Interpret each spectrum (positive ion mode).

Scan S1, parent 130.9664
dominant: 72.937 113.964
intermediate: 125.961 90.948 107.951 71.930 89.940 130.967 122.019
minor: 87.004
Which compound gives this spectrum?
Reads as inorganic or metal-containing ion. RT = 1.1 min

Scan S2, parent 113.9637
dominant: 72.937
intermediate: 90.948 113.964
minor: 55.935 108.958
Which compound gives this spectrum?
Reads as inorganic or metal-containing ion. RT = 1.1 min

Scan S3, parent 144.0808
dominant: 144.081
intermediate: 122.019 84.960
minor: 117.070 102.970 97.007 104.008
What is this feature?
Best ion formula, uncertain: C10H10N+. Possibly formed in the source. RT = 1.1 min

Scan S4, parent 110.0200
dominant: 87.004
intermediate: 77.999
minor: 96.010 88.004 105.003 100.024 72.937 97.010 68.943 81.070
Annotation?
Likely magnesium adduct ion: MgC2H4N3O+. RT = 1.2 min

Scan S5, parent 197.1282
dominant: 134.096 [C9H12N+ (CH5NO2 lost)]
intermediate: 84.081 [C5H10N+] 197.129 [precursor] 130.086 [C6H12NO2+ (C4H5N lost)]
minor: 117.974 65.069
Annotation?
[M+H]+ of C10H16N2O2, probably alpha-Amino-1H-pyrrole-1-hexanoic acid, NC(CCCCn1cccc1)C(=O)O. Class: Carboxylic acids and derivatives. RT = 1.3 min.
Chance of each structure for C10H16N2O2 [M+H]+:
  alpha-Amino-1H-pyrrole-1-hexanoic acid, NC(CCCCn1cccc1)C(=O)O: 71%
  other: 29%

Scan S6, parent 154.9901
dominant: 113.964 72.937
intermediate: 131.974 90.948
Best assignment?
Reads as inorganic or metal-containing ion. RT = 1.3 min

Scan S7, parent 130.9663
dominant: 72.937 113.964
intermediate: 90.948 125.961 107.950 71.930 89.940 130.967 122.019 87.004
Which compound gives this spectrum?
Reads as inorganic or metal-containing ion. RT = 1.6 min

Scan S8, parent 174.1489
dominant: 156.138 [C9H18NO+ (H2O lost)]
intermediate: 174.149 [precursor] 146.060 69.070 [C5H9+]
minor: 121.101 [C9H13+ (2 H2O + NH3 lost)] 97.102 [C7H13+ (C2H7NO2 lost)] 93.070 [C7H9+ (C2H11NO2 lost)] 130.966 81.071 [C6H9+ (C3H11NO2 lost)] 61.959
Best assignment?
[M+H]+ of C9H19NO2; best candidate, uncertain: 9-aminononanoic acid, NCCCCCCCCC(=O)O. RT = 1.8 min.
Chance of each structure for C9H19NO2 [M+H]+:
  9-aminononanoic acid, NCCCCCCCCC(=O)O: 66%
  other: 34%

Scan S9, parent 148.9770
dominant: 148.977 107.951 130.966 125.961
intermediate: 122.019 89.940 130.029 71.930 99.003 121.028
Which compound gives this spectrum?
Reads as inorganic or metal-containing ion. RT = 1.8 min

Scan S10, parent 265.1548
dominant: 72.081 [C4H10N+]
intermediate: 221.056 166.086 [C9H12NO2+ (C5H9NO lost)]
minor: 120.081 [C8H10N+] 247.072 95.862
What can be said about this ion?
[M+H]+ of C14H20N2O3; a weak lead is Valylphenylalanine, CC(C)C(N)C(=O)NC(Cc1ccccc1)C(=O)O or something close to it. Class: Carboxylic acids and derivatives. RT = 1.8 min.
Chance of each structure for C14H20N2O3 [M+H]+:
  Valylphenylalanine, CC(C)C(N)C(=O)NC(Cc1ccccc1)C(=O)O: 52%
  other: 48%

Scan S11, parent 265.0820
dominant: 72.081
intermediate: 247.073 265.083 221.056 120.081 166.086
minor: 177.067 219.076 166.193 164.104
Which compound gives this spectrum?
Best ion formula, uncertain: C12H13N2O5+. RT = 1.8 min

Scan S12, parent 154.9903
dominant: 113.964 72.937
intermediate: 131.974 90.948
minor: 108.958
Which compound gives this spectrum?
Reads as inorganic or metal-containing ion. RT = 1.9 min

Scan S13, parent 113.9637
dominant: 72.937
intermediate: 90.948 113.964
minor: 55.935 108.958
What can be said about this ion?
Reads as inorganic or metal-containing ion. RT = 2.0 min

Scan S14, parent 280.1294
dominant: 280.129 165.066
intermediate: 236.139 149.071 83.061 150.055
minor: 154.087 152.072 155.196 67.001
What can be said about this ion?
Neutral losses: CO2 to 236.139. Tentative formulas, best first: C13H18N3O4+, score 0.66. If right, neutral C13H17N3O4, [M+H]+. Assuming C13H18N3O4+: main product ions: 236.139 C12H18N3O2+, 165.066 C8H9N2O2+, 154.087 C8H12NO2+, 152.072 C8H10NO2+, 150.055 C8H8NO2+, 149.071 C8H9N2O+, 83.061 C4H7N2+. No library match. RT = 2.1 min

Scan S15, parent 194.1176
dominant: 194.118 [precursor] 135.044 [C8H7O2+ (C3H9N lost)]
intermediate: 58.066 [C3H8N+]
minor: 84.960 107.049 [C7H7O+ (C4H9NO lost)] 136.048
Identity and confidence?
[M]+ of C11H16NO2; best candidate, uncertain: (4-carboxyphenyl)methyl-trimethylazanium, C[N+](C)(C)Cc1ccc(C(=O)O)cc1. RT = 2.1 min.
Chance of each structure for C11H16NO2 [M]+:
  (4-carboxyphenyl)methyl-trimethylazanium, C[N+](C)(C)Cc1ccc(C(=O)O)cc1: 58%
  (3-carboxyphenyl)methyl-trimethylazanium, C[N+](C)(C)Cc1cccc(C(=O)O)c1: 6%
  other: 36%

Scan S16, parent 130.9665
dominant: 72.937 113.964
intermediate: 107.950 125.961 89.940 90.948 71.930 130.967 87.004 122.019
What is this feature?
Reads as inorganic or metal-containing ion. RT = 2.1 min

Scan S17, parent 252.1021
dominant: 252.102 [precursor]
intermediate: 237.079 [C15H11NO2+•]
minor: 196.109 51.899
What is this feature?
Best ion formula, uncertain: C16H14NO2+. RT = 2.1 min

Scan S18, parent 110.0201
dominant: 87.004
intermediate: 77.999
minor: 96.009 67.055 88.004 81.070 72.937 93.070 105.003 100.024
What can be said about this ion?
Likely magnesium adduct ion: MgC2H4N3O+. This scan alone may not settle the call. RT = 2.3 min

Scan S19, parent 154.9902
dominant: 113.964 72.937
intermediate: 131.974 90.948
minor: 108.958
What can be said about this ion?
Reads as inorganic or metal-containing ion. RT = 2.4 min

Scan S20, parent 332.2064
dominant: 332.206 [precursor] 268.191 [C15H26NO3+ (CH2O2 + H2O lost)]
intermediate: 85.065 [C5H9O+] 314.197 [C16H28NO5+ (H2O lost)] 184.133 [C10H18NO2+]
minor: 146.045 [C5H8NO4+]
Annotation?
C16H30NO6+; most likely C16H29NO6 as [M+H]+. No structure assigned. This scan alone may not settle the call. RT = 2.4 min

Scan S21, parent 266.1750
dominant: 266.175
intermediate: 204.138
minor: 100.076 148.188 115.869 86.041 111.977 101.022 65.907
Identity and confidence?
Best ion formula, uncertain: C15H24NO3+. RT = 2.5 min

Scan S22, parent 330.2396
dominant: 72.081 [C4H10N+] 171.149 [C9H19N2O+]
intermediate: 199.143 [C10H19N2O2+] 116.107 [C6H14NO+]
minor: 132.081 [C9H10N+] 64.978 156.806 123.043 81.038
What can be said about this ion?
C16H32N3O4+; most likely C16H31N3O4 as [M+H]+. No structure assigned. RT = 2.5 min.
Chance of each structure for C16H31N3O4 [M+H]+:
  Val-Val-Leu, CC(C)CC(NC(=O)C(NC(=O)C(N)C(C)C)C(C)C)C(=O)O: 29%
  Val-Val-Ile, CCC(C)C(NC(=O)C(NC(=O)C(N)C(C)C)C(C)C)C(=O)O: 18%
  other: 53%

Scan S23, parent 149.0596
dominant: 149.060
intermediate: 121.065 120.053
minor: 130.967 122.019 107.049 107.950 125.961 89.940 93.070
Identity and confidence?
Ion formula C9H9O2+; adduct and structure open. RT = 2.5 min

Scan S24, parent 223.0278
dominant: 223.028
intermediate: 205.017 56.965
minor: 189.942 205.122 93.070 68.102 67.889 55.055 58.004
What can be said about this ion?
Neutral losses: H2O to 205.017. No formula scored well. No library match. RT = 2.6 min

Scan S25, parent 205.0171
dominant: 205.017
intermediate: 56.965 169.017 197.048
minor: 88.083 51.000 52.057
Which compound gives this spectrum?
Likely calcium adduct ion: CaC9H9O3+. RT = 2.6 min

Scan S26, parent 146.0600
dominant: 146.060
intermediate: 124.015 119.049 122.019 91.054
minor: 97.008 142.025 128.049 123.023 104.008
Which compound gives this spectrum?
Ion formula C9H8NO+; adduct and structure open. RT = 2.6 min

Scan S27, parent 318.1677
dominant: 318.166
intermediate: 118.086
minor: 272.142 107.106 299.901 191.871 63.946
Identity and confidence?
Best ion formula, uncertain: C16H25NNaO4+. This scan alone may not settle the call. RT = 2.6 min

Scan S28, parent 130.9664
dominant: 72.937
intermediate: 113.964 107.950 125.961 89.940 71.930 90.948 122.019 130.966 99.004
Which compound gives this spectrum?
Reads as inorganic or metal-containing ion. RT = 2.6 min

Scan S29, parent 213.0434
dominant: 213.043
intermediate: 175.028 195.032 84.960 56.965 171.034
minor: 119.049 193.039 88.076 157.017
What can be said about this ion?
Likely calcium adduct ion: CaC8H13O4+. RT = 2.7 min

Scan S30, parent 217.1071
dominant: 155.070 [C8H11O3+ (C2H6O2 lost)]
intermediate: 217.107 [precursor] 111.044 [C6H7O2+] 173.081 [C8H13O4+ (C2H4O lost)] 157.026 83.049 [C5H7O+] 55.055 [C4H7+] 101.060 [C5H9O2+] 129.054 [C6H9O3+ (C4H8O2 lost)]
minor: 89.023 [C3H5O3+]
What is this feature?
[M+H]+ of C10H16O5; best candidate, uncertain: Lactone G (AA-DEG), O=C1CCCCC(=O)OCCOCCO1. RT = 2.7 min.
Chance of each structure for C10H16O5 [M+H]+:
  Lactone G (AA-DEG), O=C1CCCCC(=O)OCCOCCO1: 61%
  other: 39%

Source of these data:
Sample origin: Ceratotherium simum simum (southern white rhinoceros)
MS platform: Q Exactive
Run details: health: healthy; sex: female; extract: methanol-water (1:1); material: feces; latitude and longitude as deposited: 32.88 N, 117.23 W; method: C18 reverse phase, positive ESI, Q Exactive; setting: zoo
Title: SD Zoo - Rhino fecal samples 2019
